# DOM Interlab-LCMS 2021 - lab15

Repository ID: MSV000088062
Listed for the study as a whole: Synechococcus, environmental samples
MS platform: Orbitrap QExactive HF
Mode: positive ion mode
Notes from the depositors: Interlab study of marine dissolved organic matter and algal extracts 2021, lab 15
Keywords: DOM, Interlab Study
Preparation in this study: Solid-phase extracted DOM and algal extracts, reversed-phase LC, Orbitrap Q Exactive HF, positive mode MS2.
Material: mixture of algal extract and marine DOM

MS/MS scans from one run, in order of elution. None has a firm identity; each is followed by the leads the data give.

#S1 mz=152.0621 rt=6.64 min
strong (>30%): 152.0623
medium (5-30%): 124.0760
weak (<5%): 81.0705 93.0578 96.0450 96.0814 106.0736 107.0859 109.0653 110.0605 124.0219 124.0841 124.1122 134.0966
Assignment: No annotation.

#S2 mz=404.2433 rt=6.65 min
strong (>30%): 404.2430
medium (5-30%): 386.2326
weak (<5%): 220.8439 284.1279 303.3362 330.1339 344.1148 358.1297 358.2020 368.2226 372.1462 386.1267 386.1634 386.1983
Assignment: Fragments: 386.2326 C23H32NO4+, 368.2226 C23H30NO3+, 358.2020 C21H28NO4+. Likely formula C23H33NO5 ([M+H]+, ion C23H34NO5+).

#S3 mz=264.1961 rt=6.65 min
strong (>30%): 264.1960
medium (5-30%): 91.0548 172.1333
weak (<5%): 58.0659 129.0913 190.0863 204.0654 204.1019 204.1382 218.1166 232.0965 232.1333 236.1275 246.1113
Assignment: Tentative composition C16H26NO2+.

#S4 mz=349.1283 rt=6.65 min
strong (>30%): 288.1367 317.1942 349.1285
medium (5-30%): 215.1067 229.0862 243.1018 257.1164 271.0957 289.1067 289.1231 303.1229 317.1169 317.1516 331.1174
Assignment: Likely formula C18H20O7 ([M+H]+, ion C18H21O7+). A better scan would help confirm this.

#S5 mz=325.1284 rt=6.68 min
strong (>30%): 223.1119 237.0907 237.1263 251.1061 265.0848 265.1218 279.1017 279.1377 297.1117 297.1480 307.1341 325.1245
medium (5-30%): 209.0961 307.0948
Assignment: Tentative composition C16H21O7+. The call may need more than this one scan.

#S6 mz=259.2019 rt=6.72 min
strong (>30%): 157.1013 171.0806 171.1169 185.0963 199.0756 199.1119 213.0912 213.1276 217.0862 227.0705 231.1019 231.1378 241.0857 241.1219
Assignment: Tentative composition C13H27N2O3+. The call may need more than this one scan.

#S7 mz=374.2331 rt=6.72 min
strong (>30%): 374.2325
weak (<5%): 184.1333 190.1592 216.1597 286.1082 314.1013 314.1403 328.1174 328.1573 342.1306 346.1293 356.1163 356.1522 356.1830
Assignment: Fragments: 216.1597 C11H22NO3+, 190.1592 C13H20N+, 184.1333 C10H18NO2+. Tentative composition C22H32NO4+.

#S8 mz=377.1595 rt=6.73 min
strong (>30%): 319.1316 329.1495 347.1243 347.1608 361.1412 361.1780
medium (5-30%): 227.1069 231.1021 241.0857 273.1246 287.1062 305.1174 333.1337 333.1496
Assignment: Fragment formulas: 333.1337 C18H21O6+, 305.1174 C20H17O3+, 241.0857 C15H13O3+, 231.1021 C14H15O3+, 227.1069 C15H15O2+. Likely formula C20H24O7 ([M+H]+, ion C20H25O7+).

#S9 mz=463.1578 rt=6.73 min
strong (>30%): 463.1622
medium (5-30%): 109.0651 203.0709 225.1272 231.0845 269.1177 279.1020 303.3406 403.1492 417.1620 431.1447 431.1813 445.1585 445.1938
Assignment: By mass alone: 109.0651 C7H9O+.

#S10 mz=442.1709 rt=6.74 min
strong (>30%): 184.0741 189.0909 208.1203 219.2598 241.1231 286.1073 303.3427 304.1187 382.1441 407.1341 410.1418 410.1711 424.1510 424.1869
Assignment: Neutral losses: H2O + NH3 to 407.1341.

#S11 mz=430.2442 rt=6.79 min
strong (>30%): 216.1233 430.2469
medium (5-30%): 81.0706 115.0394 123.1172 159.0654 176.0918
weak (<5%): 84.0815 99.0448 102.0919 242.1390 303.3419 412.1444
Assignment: Assigned ions: 216.1233 C10H18NO4+, 159.0654 C7H11O4+, 123.1172 C9H15+, 115.0394 C5H7O3+. Likely COC(=O)CCC(=O)OCCN1C(C)(C)CC(OC(=O)CCC(=O)OC)CC1(C)C (C21H35NO8, [M+H]+). Likely class: Carboxylic acids and derivatives.
Candidates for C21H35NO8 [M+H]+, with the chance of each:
- COC(=O)CCC(=O)OCCN1C(C)(C)CC(OC(=O)CCC(=O)OC)CC1(C)C: 0.77
- something else: 0.23

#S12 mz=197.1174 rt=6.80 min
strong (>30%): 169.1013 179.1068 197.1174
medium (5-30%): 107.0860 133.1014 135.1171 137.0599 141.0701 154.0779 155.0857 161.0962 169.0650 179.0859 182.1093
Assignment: Fragments: 179.1068 C11H15O2+, 135.1171 C10H15+. Likely Loliolide, CC1(C)CC(O)CC2(C)OC(=O)C=C12 (C11H16O3, [M+H]+).
Candidates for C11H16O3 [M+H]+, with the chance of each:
- Loliolide, CC1(C)CC(O)CC2(C)OC(=O)C=C12: 0.79
- something else: 0.21

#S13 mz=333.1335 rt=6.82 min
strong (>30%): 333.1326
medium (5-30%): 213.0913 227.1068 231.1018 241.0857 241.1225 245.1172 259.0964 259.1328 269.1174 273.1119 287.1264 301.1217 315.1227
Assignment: Main product ions: 315.1227 C18H19O5+, 273.1119 C16H17O4+, 227.1068 C15H15O2+. The ion is C18H21O6+.

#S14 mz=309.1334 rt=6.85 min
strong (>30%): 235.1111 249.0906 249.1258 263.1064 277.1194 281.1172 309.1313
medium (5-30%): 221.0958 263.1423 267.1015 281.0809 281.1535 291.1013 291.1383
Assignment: The ion is C16H21O6+. This ion alone may not settle the call.

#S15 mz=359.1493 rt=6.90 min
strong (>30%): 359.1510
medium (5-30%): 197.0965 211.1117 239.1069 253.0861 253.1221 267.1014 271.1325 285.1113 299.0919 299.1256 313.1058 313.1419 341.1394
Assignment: Main product ions: 341.1394 C20H21O5+, 253.1221 C17H17O2+, 239.1069 C16H15O2+. The ion is C20H23O6+.

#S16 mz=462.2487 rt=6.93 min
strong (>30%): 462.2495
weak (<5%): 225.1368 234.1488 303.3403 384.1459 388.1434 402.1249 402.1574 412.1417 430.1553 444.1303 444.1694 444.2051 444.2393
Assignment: Neutral losses: H2O to 444.2393.

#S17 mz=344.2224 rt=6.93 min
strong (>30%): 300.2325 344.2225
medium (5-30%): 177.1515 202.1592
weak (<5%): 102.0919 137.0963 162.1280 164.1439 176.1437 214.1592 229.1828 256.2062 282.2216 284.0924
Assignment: Fragment formulas: 300.2325 C20H30NO+, 282.2216 C20H28N+, 202.1592 C14H20N+, 176.1437 C12H18N+. Likely formula C21H29NO3 ([M+H]+, ion C21H30NO3+). Likely class: Pyridines and derivatives.
Candidates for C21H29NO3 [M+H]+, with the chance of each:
- CCc1cc(CCC2(C3CCCC3)CC(=O)CC(=O)O2)cc(CC)n1: 0.30
- something else: 0.70

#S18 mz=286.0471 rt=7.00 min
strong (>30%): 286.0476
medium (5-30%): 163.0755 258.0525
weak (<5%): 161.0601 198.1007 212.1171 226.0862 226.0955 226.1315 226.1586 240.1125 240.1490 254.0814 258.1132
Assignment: Neutral losses: CO to 258.0525.

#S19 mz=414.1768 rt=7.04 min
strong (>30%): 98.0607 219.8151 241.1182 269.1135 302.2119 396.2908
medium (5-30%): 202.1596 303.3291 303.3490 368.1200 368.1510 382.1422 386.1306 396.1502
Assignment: By mass alone: 98.0607 C5H8NO+.

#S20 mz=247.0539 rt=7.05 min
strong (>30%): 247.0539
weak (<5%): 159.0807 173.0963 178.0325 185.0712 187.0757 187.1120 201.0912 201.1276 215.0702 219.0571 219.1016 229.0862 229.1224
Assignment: No annotation.

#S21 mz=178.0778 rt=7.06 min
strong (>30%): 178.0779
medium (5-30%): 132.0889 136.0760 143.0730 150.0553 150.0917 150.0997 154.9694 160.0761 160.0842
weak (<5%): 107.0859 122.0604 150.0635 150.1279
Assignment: Unknown.

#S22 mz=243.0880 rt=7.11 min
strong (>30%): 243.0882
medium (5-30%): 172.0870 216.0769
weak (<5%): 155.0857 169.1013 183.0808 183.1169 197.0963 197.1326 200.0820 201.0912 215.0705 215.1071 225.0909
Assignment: Peaks explained: 216.0769 C11H10N3O2+, 172.0870 C10H10N3+. [M+H]+ of C12H10N4O2; best candidate, uncertain: lumichrome, Cc1cc2nc3[nH]c(=O)[nH]c(=O)c3nc2cc1C. Likely class: Pteridines and derivatives.
Candidates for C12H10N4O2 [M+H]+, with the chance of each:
- lumichrome, Cc1cc2nc3[nH]c(=O)[nH]c(=O)c3nc2cc1C: 0.66
- 8,9-dimethyl-1H-pyrimido[5,4-c]cinnoline-2,4-dione, Cc1cc2nnc3c(=O)[nH]c(=O)[nH]c3c2cc1C: 0.07
- something else: 0.27

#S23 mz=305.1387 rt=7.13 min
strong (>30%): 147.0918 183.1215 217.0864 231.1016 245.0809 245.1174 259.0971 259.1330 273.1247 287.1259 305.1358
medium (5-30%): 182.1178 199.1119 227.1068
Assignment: Fragments: 259.1330 C16H19O3+, 245.1174 C15H17O3+. The ion is C17H21O5+.

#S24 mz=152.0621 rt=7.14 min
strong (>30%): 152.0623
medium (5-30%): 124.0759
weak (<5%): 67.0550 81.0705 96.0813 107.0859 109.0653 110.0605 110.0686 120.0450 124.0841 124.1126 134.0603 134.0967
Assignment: Unassigned.

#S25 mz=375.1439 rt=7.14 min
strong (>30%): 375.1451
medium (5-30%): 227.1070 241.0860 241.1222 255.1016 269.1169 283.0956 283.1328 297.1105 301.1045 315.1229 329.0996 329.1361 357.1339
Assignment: Main product ions: 315.1229 C18H19O5+, 269.1169 C17H17O3+. Likely formula C20H22O7 ([M+H]+, ion C20H23O7+).

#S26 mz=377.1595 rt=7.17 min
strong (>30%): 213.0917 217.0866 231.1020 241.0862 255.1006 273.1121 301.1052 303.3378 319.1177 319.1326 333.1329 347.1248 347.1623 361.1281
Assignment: Fragments: 319.1177 C17H19O6+, 273.1121 C16H17O4+. Likely formula C20H24O7 ([M+H]+, ion C20H25O7+).
Candidates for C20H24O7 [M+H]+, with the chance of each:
- C=C1C(=O)OC2C=C(CO)CCC=C(C=O)C(O)C(OC(=O)C(C)=CC)C12: 0.13
- 1,2-Anhydridoniveusin, C=C1C(=O)OC2C=C(CO)C3(O)C=CC(C)(CC(OC(=O)C(C)=CC)C12)O3: 0.05
- C=C(C)C(=O)OC1C(OC)C(C=O)=CCCC(CO)=CC2OC(=O)C(=C)C21: 0.05
- C=C1C(=O)OC2C1C(OC(=O)C(C)=CC)C(C(=C)C=O)C(C)(C1CO1)C2O: 0.04
- Tifruticin, desoxy-3-dehydro-15-hydroxy, C=C1C(=O)OC2C=C(CO)C(=O)C=CC(C)(O)CC(OC(=O)C(C)=CC)C12: 0.03
- something else: 0.70

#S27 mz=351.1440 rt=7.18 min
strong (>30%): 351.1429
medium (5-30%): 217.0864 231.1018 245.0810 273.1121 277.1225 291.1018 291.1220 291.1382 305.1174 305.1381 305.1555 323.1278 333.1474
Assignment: Assigned ions: 305.1381 C17H21O5+, 273.1121 C16H17O4+, 245.0810 C14H13O4+. Tentative composition C18H23O7+.

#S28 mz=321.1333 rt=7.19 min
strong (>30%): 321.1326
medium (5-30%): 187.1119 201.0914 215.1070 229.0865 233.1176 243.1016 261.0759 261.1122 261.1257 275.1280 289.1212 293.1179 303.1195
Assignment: Fragment formulas: 275.1280 C16H19O4+, 261.1122 C15H17O4+, 215.1070 C14H15O2+, 201.0914 C13H13O2+. Likely formula C17H20O6 ([M+H]+, ion C17H21O6+).

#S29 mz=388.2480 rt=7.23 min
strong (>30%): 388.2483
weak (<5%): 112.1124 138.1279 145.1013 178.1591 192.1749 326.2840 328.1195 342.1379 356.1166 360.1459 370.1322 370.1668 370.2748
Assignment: By mass alone: 145.1013 C11H13+, 138.1279 C9H16N+, 112.1124 C7H14N+.
